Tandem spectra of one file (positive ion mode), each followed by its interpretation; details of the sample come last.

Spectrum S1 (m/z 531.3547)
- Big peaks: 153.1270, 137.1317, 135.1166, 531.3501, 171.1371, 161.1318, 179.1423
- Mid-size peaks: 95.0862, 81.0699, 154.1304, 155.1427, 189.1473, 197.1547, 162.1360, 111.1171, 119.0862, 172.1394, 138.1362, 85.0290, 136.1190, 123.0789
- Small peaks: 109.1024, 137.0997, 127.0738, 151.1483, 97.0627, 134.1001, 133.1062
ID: Assigned ions: 171.1371 C10H19O2+, 153.1270 C10H17O+, 137.1317 C10H17+, 135.1166 C10H15+. C28H51O9+; most likely C28H50O9 as [M+H]+. No structure assigned. (p = 0.95). RT 7.7 min.
Ranked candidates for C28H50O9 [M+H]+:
- CCCCCCC=CCC(CC(=O)OC(CCCCCCC)CC(=O)O)OC1OC(C)C(O)C(O)C1O, p=30%
- CCCCCCC=CCC(CC(=O)O)OC(=O)CC(CCCCCCC)OC1OC(C)C(O)C(O)C1O (in silico), p=5%
- something else, p=65%

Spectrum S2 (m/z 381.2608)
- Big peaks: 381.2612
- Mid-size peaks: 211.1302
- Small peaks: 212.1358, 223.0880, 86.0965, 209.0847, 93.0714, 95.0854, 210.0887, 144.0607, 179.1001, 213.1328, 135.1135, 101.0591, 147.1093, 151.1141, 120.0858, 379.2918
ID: Ion formula probably C20H38NaO5+. A better scan would help confirm this. (p = 0.76). RT 7.7 min.

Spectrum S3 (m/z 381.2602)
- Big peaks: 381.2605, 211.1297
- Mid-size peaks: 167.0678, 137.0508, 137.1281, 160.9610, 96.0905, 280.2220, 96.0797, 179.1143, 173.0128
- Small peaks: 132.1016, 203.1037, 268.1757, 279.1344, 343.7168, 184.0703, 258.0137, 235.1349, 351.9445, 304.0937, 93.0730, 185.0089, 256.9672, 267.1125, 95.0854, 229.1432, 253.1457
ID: Ion formula probably C20H38NaO5+. A better scan would help confirm this. RT 7.7 min.

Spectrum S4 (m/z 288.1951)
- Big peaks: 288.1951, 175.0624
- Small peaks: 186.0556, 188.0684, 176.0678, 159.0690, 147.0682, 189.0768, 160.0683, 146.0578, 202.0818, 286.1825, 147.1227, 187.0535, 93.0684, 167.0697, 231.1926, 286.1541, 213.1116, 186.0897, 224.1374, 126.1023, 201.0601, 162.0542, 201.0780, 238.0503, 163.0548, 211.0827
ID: Ion formula C18H26NO2+; adduct and structure open. A better scan would help confirm this. (p = 0.96). RT 7.9 min.

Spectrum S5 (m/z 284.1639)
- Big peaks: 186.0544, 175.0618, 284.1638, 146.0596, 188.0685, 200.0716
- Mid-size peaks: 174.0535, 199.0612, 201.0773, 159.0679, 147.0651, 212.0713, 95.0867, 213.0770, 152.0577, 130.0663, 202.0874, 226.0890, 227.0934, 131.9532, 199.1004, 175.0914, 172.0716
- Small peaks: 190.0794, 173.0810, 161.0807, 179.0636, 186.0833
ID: Formula candidates: C18H22NO2+ (63% of fragment height). If right, neutral C18H21NO2, [M+H]+. If C18H22NO2+: peaks explained: 188.0685 C11H10NO2+, 186.0544 C11H8NO2+, 174.0535 C10H8NO2+, 146.0596 C9H8NO+. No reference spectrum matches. RT 7.9 min.

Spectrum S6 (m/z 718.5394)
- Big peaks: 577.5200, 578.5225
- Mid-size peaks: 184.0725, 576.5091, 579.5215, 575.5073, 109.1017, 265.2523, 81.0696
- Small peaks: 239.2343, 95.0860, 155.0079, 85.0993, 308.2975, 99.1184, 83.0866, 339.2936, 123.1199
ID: Neutral losses: C2H8NO4P to 577.5200. Ion formula C39H77NO8P+; adduct and structure open. Class: Glycerophospholipids. A better scan would help confirm this. (p = 0.91). RT 7.9 min.

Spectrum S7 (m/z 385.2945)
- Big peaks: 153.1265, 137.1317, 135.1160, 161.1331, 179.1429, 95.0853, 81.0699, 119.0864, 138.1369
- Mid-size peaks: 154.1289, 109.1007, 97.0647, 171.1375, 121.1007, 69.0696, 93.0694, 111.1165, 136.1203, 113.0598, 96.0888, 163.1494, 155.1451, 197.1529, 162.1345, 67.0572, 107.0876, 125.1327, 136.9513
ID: Ion formula probably C22H41O5+. (p = 0.72). RT 7.6 min.

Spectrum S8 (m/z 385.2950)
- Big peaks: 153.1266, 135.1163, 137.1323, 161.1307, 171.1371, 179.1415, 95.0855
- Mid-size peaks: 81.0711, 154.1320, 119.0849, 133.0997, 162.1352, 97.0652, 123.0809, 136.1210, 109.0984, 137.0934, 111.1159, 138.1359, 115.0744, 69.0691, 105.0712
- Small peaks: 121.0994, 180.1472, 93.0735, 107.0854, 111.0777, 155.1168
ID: Assigned ions: 153.1266 C10H17O+, 135.1163 C10H15+. Ion formula probably C22H41O5+. (p = 0.72). RT 7.7 min.

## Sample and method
Organism: Pseudomonas aeruginosa
Mass spectrometer: impact
Study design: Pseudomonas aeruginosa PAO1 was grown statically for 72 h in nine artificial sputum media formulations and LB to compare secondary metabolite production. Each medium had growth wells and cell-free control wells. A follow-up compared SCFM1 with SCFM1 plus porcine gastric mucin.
Time: 72 h
Medium: Cordwell artificial sputum medium
Porcine gastric mucin % w/v: 1
Strain: PAO1
Setting: static 24-well plate, 37 C
Dataset: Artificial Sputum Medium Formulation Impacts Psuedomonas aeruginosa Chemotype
